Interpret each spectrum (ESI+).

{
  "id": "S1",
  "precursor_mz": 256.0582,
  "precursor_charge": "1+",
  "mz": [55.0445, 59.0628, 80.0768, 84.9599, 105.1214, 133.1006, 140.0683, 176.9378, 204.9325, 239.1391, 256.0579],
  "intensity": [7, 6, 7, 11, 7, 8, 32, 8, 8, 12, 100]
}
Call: Best ion formula, uncertain: C12H11NNaO4+. This ion alone may not settle the call. Observed at 2.6 min.

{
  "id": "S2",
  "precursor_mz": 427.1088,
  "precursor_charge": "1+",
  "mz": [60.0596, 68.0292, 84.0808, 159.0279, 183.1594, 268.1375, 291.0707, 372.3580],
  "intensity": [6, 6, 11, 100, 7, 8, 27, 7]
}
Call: Ranked ion formulas (unconfirmed): C23H18F3N2OS+ (67% of fragment height). If right, neutral C23H17F3N2OS, [M+H]+. Assuming C23H18F3N2OS+: fragment formulas: 159.0279 C7H8FOS+, 84.0808 C5H10N+. Observed at 0.4 min.

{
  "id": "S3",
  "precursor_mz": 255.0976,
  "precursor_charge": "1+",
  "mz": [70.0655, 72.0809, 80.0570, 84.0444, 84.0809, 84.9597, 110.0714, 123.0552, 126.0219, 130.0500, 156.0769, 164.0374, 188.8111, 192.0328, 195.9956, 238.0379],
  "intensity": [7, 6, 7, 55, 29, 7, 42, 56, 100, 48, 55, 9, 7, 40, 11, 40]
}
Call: Mass differences fit C5H8O4 to 123.0552. Small ions: 130.0500 C5H8NO3+, 123.0552 C6H7N2O+, 110.0714 C5H8N3+, 84.0809 C5H10N+, 84.0444 C4H6NO+, 72.0809 C4H10N+, 70.0655 C4H8N+. Possible markers: 110.0714 (histidine immonium), 84.0809 (lysine or pipecolate immonium), 84.0444 (glutamate or glutamine fragment). Observed at 0.3 min.

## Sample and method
Organism or sample type: Rattus
MS platform: Q Exactive
Preparation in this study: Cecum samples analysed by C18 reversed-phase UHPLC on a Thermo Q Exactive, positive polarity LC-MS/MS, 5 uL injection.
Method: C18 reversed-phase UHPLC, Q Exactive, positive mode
Material: cecum
Title: SEED - Rat Cecum
Repository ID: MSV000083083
